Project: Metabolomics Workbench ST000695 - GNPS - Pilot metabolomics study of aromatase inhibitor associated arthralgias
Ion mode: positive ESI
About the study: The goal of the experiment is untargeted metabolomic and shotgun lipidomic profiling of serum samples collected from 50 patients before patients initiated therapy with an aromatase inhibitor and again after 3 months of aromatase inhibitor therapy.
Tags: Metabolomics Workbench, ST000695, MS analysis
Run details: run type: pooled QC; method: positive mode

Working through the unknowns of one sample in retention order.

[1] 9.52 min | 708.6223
strong | 369.3508 [C27H45+], 667.2325, 708.6257 [precursor]
medium | 59.0628, 295.2317, 367.3338 [C27H43+], 370.3560, 673.5911 [C47H77O2+ loss of H2O + NH3], 691.5900
weak | 109.1028, 149.1316 [C11H17+], 215.1767, 411.3642, 551.3223, 651.1817, 663.5558, 667.8161, 690.6030
Ion formula probably C47H82NO3+. This spectrum alone may not be enough to confirm it.

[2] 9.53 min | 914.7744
strong | 595.4700, 615.4974 [C39H67O5+], 879.7373 [C57H99O6+ loss of H2O + NH3], 897.7462
medium | 285.2243, 311.2561 [C19H35O3+], 569.4520, 575.5074 [C37H67O4+], 577.5160 [C37H69O4+], 593.4547, 597.4927, 601.5180 [C39H69O4+], 603.5356 [C39H71O4+], 617.5110 [C39H69O5+], 621.4857, 623.5012, 643.4569, 856.7042 [C53H94NO7+ loss of C4H10]
Composition C57H104NO7+; not identified further.

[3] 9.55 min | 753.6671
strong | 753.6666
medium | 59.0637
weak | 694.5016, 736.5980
Composition C45H89N2O6+; not identified further. Another ion of the same compound would help confirm this.

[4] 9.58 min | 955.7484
strong | 761.5945 [C49H79NO5+•], 955.7452 [precursor]
medium | 59.0636, 184.0708, 761.5518 [C47H73N2O6+]
weak | 195.0305, 760.5687, 760.5979, 870.6604 [C56H88NO6+ loss of C5H11N], 895.6092, 920.7877
Ion formula probably C61H99N2O6+. Another ion of the same compound would help confirm this.

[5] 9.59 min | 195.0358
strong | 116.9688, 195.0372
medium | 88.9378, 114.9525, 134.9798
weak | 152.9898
Reads as inorganic or metal-containing ion.

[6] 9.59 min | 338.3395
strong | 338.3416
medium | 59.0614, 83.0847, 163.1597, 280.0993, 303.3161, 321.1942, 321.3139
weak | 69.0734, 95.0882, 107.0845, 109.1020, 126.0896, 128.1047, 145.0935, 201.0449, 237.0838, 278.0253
Ion formula probably C22H44NO+.

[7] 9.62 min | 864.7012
strong | 565.4788 [C35H65O5+], 577.5165 [C37H69O4+], 591.4927
medium | 519.4390 [C33H59O4+], 543.4366, 545.4539 [C35H61O4+], 549.4900 [C35H65O4+], 551.5007 [C35H67O4+], 567.4420 [C37H59O4+], 569.4513, 597.4828, 599.4965, 621.4810, 623.4971, 647.5012 [C43H67O4+], 847.6783 [C55H91O6+ loss of NH3], 847.7263
weak | 593.4492
Composition C55H94NO6+; not identified further.

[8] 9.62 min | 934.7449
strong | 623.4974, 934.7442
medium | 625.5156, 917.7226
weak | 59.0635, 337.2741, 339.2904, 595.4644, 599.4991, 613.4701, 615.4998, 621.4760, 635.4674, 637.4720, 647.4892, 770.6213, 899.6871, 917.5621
Ion formula probably C59H100NO7+.

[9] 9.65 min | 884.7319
strong | 573.4834, 575.5006 [C37H67O4+], 884.7292 [precursor]
medium | 867.7055 [C55H95O7+ loss of NH3]
weak | 184.0707, 313.2683, 337.2711, 549.4849 [C35H65O4+], 571.4674, 577.5153 [C37H69O4+], 587.4593, 597.4852 [C39H65O4+], 599.4963, 601.5123, 611.4672 [C39H63O5+], 613.4841 [C39H65O5+], 625.5173 [C41H69O4+], 849.6927 [C55H93O6+ loss of H2O + NH3]
Ion formula probably C55H98NO7+.

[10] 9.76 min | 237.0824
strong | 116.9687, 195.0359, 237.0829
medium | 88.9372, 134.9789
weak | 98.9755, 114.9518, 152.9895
Probably not a sample metabolite as such: calcium adduct ion, CaC8H21O3S+.

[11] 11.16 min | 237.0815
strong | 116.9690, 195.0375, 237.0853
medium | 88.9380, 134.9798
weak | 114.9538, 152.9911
Probably not a sample metabolite as such: calcium adduct ion, CaC8H21O3S+.

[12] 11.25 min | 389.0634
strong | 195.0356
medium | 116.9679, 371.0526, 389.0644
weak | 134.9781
The ion at 195.0356 would be the monomer if this is a proton-bound dimer.

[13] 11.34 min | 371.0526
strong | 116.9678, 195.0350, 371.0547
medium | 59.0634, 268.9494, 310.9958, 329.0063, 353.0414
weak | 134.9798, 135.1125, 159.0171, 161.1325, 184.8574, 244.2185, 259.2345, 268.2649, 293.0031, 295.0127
Reads as metal adduct ion.

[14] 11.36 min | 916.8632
strong | 617.5862 [C41H77O3+], 619.5985 [C41H79O3+], 643.5966, 645.6161 [C43H81O3+], 899.8347
medium | 59.0636, 369.3544 [C27H45+], 573.4786, 575.5051 [C37H67O4+], 577.5123, 593.5818, 601.5197, 603.5399, 621.6052, 671.6318 [C45H83O3+], 834.5857, 881.7318, 899.9136
Ion formula probably C59H114NO5+.

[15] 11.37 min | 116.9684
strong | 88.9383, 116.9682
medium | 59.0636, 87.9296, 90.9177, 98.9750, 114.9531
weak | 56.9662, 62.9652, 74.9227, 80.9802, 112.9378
Reads as inorganic or metal-containing ion.

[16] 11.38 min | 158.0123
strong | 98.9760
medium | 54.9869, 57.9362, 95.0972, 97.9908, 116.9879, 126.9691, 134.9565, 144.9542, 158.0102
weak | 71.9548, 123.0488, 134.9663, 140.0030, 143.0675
Reads as inorganic or metal-containing ion.

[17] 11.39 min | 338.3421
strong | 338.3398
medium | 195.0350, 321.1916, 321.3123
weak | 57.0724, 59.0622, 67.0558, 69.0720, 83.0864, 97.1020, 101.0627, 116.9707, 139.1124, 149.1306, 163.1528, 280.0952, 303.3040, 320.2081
Composition C22H44NO+; not identified further.

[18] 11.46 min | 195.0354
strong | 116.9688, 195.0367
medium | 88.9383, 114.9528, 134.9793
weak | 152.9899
Reads as inorganic or metal-containing ion.

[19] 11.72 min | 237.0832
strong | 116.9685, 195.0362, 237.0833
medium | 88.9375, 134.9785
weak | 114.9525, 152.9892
Probably not a sample metabolite as such: calcium adduct ion, CaC8H21O3S+.

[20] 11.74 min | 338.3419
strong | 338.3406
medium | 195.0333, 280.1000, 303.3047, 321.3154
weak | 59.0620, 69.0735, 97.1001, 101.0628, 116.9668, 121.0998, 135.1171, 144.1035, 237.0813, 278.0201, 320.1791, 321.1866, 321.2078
Composition C22H44NO+; not identified further.

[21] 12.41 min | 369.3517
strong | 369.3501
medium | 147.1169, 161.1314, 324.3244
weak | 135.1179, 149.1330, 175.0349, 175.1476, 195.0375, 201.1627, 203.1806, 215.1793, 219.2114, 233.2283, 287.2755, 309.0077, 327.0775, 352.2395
Small ions: 149.1330 C11H17+, 147.1169 C11H15+, 135.1179 C10H15+.

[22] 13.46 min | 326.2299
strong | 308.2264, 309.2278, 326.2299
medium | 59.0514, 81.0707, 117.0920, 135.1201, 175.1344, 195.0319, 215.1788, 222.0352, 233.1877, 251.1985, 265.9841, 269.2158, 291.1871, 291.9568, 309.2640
Ion formula probably C18H32NO4+. This spectrum alone may not be enough to confirm it.

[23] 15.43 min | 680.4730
strong | 663.4501 [C42H64O4P+ loss of NH3]
medium | 495.2648 [C30H40O4P+], 551.3242, 607.3879 [C38H56O4P+ loss of C4H11N], 680.4759 [precursor]
weak | 439.2010
[M+NH4]+ of C42H63O4P; probably Tris(2,4-di-tert-butylphenyl)phosphate, CC(C)(C)c1ccc(OP(=O)(Oc2ccc(C(C)(C)C)cc2C(C)(C)C)Oc2ccc(C(C)(C)C)cc2C(C)(C)C)c(C(C)(C)C)c1 or a near isomer. Likely class: Organic phosphoric acids and derivatives.
Structure candidates for C42H63O4P [M+NH4]+, most likely first: Tris(2,4-di-tert-butylphenyl)phosphate, CC(C)(C)c1ccc(OP(=O)(Oc2ccc(C(C)(C)C)cc2C(C)(C)C)Oc2ccc(C(C)(C)C)cc2C(C)(C)C)c(C(C)(C)C)c1, p=36%; tris(3,5-ditert-butylphenyl) phosphate, CC(C)(C)c1cc(OP(=O)(Oc2cc(C(C)(C)C)cc(C(C)(C)C)c2)Oc2cc(C(C)(C)C)cc(C(C)(C)C)c2)cc(C(C)(C)C)c1, p=4%; not listed, p=60%

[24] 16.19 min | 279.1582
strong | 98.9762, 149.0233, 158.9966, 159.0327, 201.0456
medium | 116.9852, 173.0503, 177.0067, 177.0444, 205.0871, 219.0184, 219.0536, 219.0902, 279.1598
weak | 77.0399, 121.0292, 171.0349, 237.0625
Probably not a sample metabolite as such: calcium adduct ion, CaC10H27N2O4+.

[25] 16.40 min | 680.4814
strong | 607.3870 [C38H56O4P+ loss of C4H11N], 663.4503 [C42H64O4P+ loss of NH3]
medium | 439.1992, 495.2619, 551.3239, 680.4793 [precursor]
[M+NH4]+ of C42H63O4P; probably Tris(2,4-di-tert-butylphenyl)phosphate, CC(C)(C)c1ccc(OP(=O)(Oc2ccc(C(C)(C)C)cc2C(C)(C)C)Oc2ccc(C(C)(C)C)cc2C(C)(C)C)c(C(C)(C)C)c1 or a near isomer.
Structure candidates for C42H63O4P [M+NH4]+, most likely first: Tris(2,4-di-tert-butylphenyl)phosphate, CC(C)(C)c1ccc(OP(=O)(Oc2ccc(C(C)(C)C)cc2C(C)(C)C)Oc2ccc(C(C)(C)C)cc2C(C)(C)C)c(C(C)(C)C)c1, p=36%; not listed, p=64%
